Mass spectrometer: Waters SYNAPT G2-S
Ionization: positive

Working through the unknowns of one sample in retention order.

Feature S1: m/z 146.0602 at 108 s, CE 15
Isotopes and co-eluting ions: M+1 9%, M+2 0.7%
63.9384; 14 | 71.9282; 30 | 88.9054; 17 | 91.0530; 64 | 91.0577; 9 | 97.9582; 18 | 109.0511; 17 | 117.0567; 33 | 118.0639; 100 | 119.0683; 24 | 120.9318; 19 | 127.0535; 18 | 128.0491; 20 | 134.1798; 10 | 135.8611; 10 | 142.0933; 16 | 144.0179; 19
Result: Composition C9H8NO+; not identified further. This scan alone may not settle the call.

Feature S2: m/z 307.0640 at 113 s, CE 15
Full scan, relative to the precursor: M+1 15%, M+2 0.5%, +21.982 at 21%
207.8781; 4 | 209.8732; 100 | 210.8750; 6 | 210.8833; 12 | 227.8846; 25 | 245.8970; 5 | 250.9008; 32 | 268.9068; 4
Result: Reads as inorganic or metal-containing ion. Confidence 0.80.

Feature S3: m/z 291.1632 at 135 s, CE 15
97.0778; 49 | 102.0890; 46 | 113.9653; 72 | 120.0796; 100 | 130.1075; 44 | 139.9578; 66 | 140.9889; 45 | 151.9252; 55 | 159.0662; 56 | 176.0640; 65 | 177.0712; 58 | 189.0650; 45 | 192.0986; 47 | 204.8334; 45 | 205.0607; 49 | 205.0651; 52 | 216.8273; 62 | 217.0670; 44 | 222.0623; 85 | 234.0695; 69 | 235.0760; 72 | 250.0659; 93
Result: Reads as multiply charged ion. This ion alone may not settle the call. Confidence 0.90.

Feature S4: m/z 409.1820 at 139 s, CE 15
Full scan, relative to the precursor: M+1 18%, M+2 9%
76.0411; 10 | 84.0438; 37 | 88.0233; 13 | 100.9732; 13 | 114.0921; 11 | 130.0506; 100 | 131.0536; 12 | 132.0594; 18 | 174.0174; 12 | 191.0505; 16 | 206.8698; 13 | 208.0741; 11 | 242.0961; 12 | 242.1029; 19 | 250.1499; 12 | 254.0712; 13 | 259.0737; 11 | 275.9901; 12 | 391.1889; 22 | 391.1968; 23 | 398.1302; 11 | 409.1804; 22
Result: No annotation.

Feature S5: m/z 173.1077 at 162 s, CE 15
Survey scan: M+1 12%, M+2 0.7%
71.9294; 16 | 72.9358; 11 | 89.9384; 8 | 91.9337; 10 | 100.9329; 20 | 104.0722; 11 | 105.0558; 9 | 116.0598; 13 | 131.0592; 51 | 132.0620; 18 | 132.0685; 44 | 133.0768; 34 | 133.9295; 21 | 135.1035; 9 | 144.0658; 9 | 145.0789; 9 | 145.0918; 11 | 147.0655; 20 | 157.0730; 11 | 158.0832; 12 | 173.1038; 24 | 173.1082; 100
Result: Ion formula probably C11H13N2+. This scan alone may not settle the call.

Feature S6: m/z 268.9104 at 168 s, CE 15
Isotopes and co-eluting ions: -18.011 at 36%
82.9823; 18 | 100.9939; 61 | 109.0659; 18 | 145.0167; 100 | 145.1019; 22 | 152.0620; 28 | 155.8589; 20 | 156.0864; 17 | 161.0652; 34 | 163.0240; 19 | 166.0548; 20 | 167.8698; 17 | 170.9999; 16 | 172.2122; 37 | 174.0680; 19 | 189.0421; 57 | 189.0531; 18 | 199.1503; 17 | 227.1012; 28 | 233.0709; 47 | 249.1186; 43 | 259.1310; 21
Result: Unassigned.

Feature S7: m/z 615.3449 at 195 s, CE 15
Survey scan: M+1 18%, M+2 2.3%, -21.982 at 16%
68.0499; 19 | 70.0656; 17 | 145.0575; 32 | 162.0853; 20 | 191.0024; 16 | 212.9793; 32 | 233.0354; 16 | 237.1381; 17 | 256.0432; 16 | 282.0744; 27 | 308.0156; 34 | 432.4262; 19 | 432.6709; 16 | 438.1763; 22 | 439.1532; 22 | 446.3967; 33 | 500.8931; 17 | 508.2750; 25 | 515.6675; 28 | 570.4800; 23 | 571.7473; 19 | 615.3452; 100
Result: Unassigned.

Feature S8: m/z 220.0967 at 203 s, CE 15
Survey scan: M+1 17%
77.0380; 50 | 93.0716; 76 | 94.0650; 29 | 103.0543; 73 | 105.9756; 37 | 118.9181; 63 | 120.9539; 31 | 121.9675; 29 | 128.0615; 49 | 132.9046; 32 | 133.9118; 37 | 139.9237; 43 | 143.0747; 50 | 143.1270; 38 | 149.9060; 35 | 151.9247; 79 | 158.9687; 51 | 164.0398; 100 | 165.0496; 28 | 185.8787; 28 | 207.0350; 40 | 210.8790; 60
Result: Composition C12H14NO3+; not identified further. This scan alone may not settle the call. Much of the strong signal is not assigned to this ion.

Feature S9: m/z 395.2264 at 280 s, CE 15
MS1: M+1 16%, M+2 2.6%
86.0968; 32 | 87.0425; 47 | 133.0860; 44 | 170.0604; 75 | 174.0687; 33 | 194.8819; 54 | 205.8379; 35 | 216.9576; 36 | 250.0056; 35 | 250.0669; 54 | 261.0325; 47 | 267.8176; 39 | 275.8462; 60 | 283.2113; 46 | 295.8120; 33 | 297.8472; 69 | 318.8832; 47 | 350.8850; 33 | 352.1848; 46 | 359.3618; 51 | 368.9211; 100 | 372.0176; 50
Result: Unassigned.

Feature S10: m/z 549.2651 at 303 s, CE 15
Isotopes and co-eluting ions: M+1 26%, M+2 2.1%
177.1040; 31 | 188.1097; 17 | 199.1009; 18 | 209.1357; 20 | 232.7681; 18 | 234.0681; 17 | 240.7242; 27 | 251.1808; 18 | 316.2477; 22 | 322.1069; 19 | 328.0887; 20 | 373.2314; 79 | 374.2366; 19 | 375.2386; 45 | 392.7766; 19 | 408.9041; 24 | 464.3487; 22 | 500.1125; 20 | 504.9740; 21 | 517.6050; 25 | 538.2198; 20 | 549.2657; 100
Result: Ranked ion formulas (unconfirmed): C27H42N4O4PS+ 0.09.

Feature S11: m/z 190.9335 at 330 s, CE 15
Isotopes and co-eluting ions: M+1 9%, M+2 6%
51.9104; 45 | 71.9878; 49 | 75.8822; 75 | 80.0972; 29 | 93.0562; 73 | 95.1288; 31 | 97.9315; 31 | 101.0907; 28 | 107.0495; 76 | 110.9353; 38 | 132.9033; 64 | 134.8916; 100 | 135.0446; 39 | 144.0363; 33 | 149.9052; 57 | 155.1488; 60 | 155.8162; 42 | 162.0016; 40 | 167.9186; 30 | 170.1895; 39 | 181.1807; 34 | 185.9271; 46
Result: Unknown.

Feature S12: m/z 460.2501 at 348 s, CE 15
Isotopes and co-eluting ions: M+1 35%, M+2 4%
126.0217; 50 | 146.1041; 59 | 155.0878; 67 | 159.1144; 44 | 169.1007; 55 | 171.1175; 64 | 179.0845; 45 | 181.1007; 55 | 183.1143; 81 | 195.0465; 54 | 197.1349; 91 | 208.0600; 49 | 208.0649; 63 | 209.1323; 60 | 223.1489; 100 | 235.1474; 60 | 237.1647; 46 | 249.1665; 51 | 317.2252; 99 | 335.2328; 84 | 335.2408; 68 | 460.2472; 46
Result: Composition C26H38NO4S+; not identified further. This ion alone may not settle the call.

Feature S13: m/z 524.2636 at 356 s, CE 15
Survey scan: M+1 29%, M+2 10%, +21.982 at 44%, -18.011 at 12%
148.0042; 100 | 163.1911; 6 | 356.1340; 5 | 381.2422; 7 | 382.2432; 6 "C21H36NO3S+" | 399.2484; 17 | 400.2576; 4 | 470.2317; 9 | 471.2361; 6 | 488.2445; 44 | 489.2410; 4 | 489.2551; 5 | 506.2522; 46 | 506.5711; 4 | 507.2547; 21 | 507.2656; 9 | 508.2467; 6 | 524.2631; 17 "C25H43NNaO7S+ (precursor)"
Result: Ion C25H43NNaO7S+, likely [M+Na]+ of C25H43NO7S; structure open. Class: Steroids and steroid derivatives. Confidence 0.89.
Chance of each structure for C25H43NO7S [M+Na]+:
  CC(CC(=O)NCCS(=O)(=O)O)C1CCC2C3C(O)C(O)C4CC(O)CCC4(C)C3CCC12C (in silico) 10%
  CC12CCC(O)CC1CC(O)C1C2CC(O)C2(C)C(CCCC(=O)NCCS(=O)(=O)O)CCC12 3%
  not listed 87%

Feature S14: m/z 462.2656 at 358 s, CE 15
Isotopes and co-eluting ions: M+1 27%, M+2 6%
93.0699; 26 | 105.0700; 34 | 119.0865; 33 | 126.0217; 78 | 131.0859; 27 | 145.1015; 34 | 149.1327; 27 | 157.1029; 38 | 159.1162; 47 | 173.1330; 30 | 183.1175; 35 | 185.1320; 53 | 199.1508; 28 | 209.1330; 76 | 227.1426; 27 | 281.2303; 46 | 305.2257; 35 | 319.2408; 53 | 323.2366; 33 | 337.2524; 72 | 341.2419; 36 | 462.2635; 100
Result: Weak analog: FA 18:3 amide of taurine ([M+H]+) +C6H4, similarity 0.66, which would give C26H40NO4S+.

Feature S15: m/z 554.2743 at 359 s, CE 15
148.0046; 100 "C2H7NNaO3S+" | 159.1173; 11 "C12H15+" | 219.9928; 10 | 223.9853; 11 | 294.1092; 12 | 393.2407; 13 | 408.1461; 14 "C18H27NNaO6S+" | 411.2492; 18 | 429.2606; 94 "C24H38NaO5+" | 430.2493; 10 "C18H40NO8S+" | 430.2611; 12 | 482.2319; 57 "C23H39NaO7S+•" | 483.2360; 18 | 500.2116; 74 | 515.2624; 17 | 518.2197; 61 | 518.2386; 16 | 518.2567; 19 | 519.2236; 19 | 536.2355; 49 | 536.2620; 21 | 554.2757; 34 "C26H45NNaO8S+ (precursor)"
Result: Ion formula probably C26H45NNaO8S+. Confidence 0.67. The spectrum may be mixed.

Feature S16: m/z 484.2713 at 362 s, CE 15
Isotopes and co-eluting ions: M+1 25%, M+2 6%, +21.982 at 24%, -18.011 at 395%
105.0695; 27 "C8H9+" | 126.0218; 100 "C2H8NO3S+" | 131.0855; 35 "C10H11+" | 145.1007; 27 "C11H13+" | 147.1165; 36 "C11H15+" | 159.1172; 33 "C12H15+" | 161.1323; 32 "C12H17+" | 169.1008; 24 "C13H13+" | 185.1313; 30 | 197.1313; 36 | 199.1466; 21 | 199.1530; 26 | 211.1492; 28 "C16H19+" | 213.1241; 21 | 215.1405; 20 | 223.1466; 30 | 263.1816; 23 | 281.2275; 43 "C21H29+" | 299.2326; 21 | 323.2355; 95 | 341.2509; 36 "C20H37O2S+" | 466.2615; 58 "C25H40NO5S+ loss of H2O"
Result: Ion C25H42NO6S+, likely [M+H]+ of C25H41NO6S; structure open. Class: Steroids and steroid derivatives. Confidence 0.82.

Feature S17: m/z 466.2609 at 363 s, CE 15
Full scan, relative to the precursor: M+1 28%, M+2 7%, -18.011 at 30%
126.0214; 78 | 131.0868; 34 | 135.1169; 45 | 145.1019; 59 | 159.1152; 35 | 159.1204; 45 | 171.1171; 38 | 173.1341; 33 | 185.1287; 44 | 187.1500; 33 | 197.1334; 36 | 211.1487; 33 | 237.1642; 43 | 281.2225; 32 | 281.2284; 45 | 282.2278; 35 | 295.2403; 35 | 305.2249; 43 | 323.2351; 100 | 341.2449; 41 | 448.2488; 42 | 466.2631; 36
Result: Composition C25H40NO5S+; not identified further. This scan alone may not settle the call.

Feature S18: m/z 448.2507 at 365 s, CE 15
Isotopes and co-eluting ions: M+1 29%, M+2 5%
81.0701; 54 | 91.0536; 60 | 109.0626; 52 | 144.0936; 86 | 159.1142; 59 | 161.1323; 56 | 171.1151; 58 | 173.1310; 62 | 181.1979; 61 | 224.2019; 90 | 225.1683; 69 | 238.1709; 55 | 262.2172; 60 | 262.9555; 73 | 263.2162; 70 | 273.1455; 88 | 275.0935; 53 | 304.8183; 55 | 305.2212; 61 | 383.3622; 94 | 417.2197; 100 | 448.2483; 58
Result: Composition C25H38NO4S+; not identified further. This ion alone may not settle the call.

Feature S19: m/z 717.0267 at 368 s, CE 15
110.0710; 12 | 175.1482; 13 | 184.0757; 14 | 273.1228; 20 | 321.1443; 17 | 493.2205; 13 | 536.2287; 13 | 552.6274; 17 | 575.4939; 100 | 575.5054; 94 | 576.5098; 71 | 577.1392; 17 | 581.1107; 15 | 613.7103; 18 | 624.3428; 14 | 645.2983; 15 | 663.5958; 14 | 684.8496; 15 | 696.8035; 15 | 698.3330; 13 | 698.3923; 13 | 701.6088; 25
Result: No annotation. The spectrum may be mixed.

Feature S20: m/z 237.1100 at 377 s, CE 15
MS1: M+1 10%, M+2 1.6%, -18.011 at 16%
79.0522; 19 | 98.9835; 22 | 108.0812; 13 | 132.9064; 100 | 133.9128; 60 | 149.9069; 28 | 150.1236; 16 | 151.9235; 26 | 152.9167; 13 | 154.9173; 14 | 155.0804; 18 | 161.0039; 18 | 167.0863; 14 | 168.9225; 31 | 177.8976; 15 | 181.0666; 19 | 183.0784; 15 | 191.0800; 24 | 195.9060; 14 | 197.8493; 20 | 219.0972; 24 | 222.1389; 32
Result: Losses from the precursor: 3 H2O to 183.0784.

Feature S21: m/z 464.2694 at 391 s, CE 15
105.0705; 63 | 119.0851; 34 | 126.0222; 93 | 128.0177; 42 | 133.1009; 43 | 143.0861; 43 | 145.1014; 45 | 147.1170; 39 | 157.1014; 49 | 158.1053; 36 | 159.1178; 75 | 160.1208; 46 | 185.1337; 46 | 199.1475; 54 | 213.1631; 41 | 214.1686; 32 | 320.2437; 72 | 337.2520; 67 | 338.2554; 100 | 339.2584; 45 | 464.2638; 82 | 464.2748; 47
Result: Not annotated.

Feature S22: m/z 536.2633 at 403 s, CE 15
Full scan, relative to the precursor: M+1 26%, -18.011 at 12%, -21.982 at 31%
148.0042; 38 | 393.2387; 20 | 394.2424; 6 | 411.2497; 100 "C24H36NaO4+" | 412.2533; 26 | 413.2560; 4 | 500.2416; 7 | 518.2529; 45 | 519.2562; 13 | 520.2562; 6 | 536.2634; 28 "C26H43NNaO7S+ (precursor)"
Result: Tentatively CC(CCC(=O)NCCS(=O)(=O)O)C1CCC2C3C(O)CC4CC(O)CCC4(C)C3CC(=O)C12C or a related isomer (C26H43NO7S, [M+Na]+). Confidence 0.62.
